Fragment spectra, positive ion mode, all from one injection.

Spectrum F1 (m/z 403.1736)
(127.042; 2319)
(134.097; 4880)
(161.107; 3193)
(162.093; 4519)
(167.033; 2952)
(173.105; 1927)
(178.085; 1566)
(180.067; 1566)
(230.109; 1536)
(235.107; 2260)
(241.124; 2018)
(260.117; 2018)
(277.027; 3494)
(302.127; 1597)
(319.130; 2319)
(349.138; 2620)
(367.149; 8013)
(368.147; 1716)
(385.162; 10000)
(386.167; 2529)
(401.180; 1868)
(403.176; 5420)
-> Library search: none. Candidate ion formulas, none certain: C17H27N2O9+, score 0.11. Mass differences fit H2O to 385.162. By mass alone: 134.097 C9H12N+. It comes off at 77 s.

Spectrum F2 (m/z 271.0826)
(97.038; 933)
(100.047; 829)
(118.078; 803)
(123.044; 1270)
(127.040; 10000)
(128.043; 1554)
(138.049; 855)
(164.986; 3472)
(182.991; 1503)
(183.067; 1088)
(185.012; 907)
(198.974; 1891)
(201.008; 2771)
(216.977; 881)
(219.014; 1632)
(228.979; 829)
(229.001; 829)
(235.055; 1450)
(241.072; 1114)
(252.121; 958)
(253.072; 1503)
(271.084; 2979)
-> Tentative composition C12H15O7+. A better scan would help confirm this. Confidence 0.80. It comes off at 81 s.

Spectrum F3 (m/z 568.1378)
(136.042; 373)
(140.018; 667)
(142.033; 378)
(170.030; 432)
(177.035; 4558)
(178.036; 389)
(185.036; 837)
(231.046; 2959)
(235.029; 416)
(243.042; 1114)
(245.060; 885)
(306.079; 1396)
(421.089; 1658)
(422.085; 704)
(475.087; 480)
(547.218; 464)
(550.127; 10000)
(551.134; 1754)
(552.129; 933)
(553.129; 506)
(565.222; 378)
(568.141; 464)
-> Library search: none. Candidate ion formulas, none certain: C27H26N3O9S+, score 0.10. Mass differences fit H2O to 550.127. It comes off at 81 s.

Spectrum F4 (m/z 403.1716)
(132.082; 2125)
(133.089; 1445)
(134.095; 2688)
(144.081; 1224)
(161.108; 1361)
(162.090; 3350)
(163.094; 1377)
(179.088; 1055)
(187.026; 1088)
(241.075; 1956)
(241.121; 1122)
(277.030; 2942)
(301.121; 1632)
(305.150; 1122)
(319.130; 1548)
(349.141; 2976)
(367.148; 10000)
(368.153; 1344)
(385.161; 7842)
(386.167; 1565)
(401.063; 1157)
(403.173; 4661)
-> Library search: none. Candidate ion formulas, none certain: C17H27N2O9+, score 0.74. Top candidate: [M+H]+ of C17H26N2O9. Assuming C17H27N2O9+: fragment formulas: 385.161 C17H25N2O8+, 367.148 C17H23N2O7+. Mass differences fit H2O to 385.161, 3 H2O to 349.141, C6H10O5 to 241.121. It comes off at 79 s.

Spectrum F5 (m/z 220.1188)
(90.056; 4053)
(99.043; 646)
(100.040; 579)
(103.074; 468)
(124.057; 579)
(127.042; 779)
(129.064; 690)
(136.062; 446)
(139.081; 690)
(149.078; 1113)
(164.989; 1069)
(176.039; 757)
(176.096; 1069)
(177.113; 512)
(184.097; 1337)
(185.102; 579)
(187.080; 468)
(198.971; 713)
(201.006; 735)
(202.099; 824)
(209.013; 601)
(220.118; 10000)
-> [M+H]+ of C9H17NO5; best candidate, uncertain: pantothenic acid, CC(C)(CO)C(O)C(=O)NCCC(=O)O. It comes off at 74 s.

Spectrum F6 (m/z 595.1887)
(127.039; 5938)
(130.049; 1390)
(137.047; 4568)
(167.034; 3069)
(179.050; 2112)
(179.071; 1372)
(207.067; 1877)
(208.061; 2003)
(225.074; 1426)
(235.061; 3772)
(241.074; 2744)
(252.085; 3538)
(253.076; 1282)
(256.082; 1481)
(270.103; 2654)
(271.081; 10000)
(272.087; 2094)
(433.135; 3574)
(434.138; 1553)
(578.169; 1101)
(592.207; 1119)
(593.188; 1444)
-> Fragments: 271.081 C12H15O7+, 235.061 C12H11O5+, 127.039 C6H7O3+. Tentative composition C24H35O17+. Confidence 0.64. It comes off at 75 s.

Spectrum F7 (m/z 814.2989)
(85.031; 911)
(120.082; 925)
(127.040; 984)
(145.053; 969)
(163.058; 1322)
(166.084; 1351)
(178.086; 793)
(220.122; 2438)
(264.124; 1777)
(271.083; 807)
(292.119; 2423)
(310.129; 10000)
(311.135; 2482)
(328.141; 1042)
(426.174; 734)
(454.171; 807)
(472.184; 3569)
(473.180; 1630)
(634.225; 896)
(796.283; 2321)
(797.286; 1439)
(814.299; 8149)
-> Assigned ions: 472.184 C21H30NO11+, 310.129 C15H20NO6+, 292.119 C15H18NO5+. Tentative composition C33H52NO22+. Confidence 0.60. It comes off at 81 s.
Candidates for C33H51NO22 [M+H]+, with the chance of each: O=C(CO)NC1C(OCc2ccccc2)OC(COC2OC(CO)C(O)C(OC3OC(CO)C(O)C(O)C3O)C2O)C(OC2OC(C(O)CO)C(O)C2O)C1O 38%; other 62%

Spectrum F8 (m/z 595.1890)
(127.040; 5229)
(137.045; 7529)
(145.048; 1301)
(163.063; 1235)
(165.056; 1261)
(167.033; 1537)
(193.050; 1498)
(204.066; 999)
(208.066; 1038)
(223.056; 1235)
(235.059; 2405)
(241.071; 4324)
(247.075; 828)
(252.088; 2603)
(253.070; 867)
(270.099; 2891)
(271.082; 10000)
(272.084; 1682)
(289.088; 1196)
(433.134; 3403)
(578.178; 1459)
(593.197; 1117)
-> Assigned ions: 271.082 C12H15O7+, 137.045 C4H9O5+, 127.040 C6H7O3+. Tentative composition C24H35O17+. Confidence 0.60. It comes off at 76 s.

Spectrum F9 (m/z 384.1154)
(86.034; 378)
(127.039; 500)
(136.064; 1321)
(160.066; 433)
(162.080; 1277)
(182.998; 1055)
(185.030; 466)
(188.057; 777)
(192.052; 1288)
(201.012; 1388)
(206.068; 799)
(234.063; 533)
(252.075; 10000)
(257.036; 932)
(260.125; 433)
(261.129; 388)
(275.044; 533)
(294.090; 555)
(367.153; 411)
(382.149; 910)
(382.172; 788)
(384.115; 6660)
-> Assigned ions: 206.068 C8H8N5O2+, 127.039 C6H7O3+. [M+H]+ of C14H17N5O8, probably S-N6-succinyladenosine, O=C(O)CC(Nc1ncnc2c1ncn2C1OC(CO)C(O)C1O)C(=O)O. Class: Purine nucleosides. Confidence 0.79. It comes off at 76 s.
Candidates for C14H17N5O8 [M+H]+, with the chance of each: S-N6-succinyladenosine, O=C(O)CC(Nc1ncnc2c1ncn2C1OC(CO)C(O)C1O)C(=O)O 79%; other 21%

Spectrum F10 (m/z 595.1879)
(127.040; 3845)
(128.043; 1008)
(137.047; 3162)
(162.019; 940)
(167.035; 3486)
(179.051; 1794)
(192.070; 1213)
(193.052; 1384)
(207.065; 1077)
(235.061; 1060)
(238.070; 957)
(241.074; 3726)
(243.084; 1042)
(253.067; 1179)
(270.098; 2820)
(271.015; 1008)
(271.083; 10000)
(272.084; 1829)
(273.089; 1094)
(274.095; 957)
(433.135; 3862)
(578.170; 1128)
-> Tentative composition C24H35O17+. A better scan would help confirm this. Confidence 0.78. It comes off at 74 s.

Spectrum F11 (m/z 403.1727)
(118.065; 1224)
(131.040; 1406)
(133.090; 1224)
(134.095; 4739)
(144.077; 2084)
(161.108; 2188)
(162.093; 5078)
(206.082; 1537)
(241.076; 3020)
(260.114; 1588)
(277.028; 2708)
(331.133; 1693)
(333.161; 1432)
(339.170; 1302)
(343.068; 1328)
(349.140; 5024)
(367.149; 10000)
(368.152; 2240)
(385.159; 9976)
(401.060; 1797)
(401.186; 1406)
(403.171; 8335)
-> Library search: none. No formula scored well. Mass differences fit 3 H2O to 349.140. It comes off at 78 s.

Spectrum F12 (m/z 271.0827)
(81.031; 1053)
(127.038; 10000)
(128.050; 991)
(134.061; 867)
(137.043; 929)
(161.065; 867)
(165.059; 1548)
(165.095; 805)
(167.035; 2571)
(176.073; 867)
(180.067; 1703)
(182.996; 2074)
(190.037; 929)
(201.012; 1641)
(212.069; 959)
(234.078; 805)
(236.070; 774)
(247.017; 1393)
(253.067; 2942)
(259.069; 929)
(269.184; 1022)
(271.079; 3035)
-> Tentative composition C12H15O7+. A better scan would help confirm this. It comes off at 75 s.

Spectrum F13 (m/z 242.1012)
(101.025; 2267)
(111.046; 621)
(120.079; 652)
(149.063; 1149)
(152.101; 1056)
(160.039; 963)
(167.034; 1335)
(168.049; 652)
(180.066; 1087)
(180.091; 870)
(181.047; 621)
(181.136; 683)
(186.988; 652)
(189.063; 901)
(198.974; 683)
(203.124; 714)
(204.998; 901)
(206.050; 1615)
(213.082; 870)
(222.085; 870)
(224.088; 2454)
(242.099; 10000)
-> Tentative composition C9H17NNaO5+. This ion alone may not settle the call. It comes off at 80 s.

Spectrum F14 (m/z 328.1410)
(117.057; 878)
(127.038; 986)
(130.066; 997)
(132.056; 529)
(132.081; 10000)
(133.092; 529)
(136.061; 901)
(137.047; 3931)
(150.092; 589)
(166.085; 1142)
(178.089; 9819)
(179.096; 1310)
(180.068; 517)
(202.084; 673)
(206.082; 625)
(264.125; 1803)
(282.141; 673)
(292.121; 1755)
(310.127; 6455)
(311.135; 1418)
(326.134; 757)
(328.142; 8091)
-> C15H22NO7+; most likely C15H21NO7 as [M+H]+. No structure assigned. A better scan would help confirm this. Confidence 0.71. It comes off at 77 s.

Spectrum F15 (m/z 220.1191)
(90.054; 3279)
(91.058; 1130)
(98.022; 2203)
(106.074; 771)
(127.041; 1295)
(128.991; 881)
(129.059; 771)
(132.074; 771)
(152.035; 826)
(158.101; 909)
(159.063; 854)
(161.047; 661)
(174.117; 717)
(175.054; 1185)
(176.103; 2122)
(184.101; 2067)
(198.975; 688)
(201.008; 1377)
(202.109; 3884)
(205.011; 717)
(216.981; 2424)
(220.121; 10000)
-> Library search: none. No formula scored well. Mass differences fit H2O to 202.109. It comes off at 75 s.

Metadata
Organism: Mus musculus
MS platform: maXis
Preparation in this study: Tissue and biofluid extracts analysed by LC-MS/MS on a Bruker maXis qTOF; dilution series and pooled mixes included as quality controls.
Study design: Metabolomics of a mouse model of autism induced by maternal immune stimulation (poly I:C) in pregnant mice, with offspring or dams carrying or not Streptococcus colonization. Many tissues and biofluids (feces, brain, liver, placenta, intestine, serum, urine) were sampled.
Treatment: saline, Streptococcus
Material: liver
Data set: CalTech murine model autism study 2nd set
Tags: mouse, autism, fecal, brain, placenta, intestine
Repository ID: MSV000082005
